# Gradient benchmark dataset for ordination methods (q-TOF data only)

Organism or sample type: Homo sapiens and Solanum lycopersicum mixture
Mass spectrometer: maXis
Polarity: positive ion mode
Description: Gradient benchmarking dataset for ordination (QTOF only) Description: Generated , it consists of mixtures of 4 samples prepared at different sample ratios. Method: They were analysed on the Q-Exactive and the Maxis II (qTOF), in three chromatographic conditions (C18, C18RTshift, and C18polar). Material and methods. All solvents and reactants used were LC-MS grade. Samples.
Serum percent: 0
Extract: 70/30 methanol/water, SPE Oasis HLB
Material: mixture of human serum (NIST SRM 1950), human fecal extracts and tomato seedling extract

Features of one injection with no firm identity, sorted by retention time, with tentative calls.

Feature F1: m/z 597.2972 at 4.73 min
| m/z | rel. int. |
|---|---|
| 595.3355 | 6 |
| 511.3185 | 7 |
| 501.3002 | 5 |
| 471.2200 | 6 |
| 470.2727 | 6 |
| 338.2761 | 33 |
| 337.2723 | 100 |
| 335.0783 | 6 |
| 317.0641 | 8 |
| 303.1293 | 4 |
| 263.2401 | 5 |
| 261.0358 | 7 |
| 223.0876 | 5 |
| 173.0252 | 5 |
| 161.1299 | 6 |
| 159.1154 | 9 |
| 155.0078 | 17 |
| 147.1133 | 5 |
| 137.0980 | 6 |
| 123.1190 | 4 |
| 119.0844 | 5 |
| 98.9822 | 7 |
Fragments: 337.2723 C21H37O3+, 159.1154 C12H15+, 119.0844 C9H11+. Tentatively the lipid LPI 18:2 (C27H49O12P, [M+H]+).

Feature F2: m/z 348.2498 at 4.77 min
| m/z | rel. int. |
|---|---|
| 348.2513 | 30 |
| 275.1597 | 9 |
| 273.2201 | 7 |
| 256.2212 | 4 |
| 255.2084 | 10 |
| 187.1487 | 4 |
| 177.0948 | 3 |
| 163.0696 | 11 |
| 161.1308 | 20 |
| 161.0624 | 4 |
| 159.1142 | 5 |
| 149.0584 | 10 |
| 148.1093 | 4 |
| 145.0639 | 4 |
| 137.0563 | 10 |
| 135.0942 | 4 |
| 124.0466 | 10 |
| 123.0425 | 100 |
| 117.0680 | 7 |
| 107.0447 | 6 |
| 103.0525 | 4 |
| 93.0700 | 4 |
Fragment formulas: 161.1308 C12H17+, 123.0425 C7H7O2+. Best ion formula, uncertain: C21H34NO3+.

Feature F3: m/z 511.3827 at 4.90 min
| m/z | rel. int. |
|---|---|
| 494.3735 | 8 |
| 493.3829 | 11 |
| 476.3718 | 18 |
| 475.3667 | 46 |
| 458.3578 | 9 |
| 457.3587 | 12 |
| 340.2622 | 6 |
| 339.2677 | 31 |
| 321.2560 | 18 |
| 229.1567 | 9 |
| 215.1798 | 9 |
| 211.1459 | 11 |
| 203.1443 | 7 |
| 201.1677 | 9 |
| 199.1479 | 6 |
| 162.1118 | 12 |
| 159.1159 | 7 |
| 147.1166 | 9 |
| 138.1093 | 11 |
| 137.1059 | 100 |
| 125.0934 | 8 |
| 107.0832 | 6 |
Main product ions: 475.3667 C32H47N2O+, 457.3587 C32H45N2+, 137.1059 C8H13N2+. [M+H]+ of C32H50N2O3; a weak lead is CC(CCC(=O)NCCNc1ccccc1)C1CCC2C3CCC4CC(O)CCC4(C)C3CC(O)C12C or something close to it.
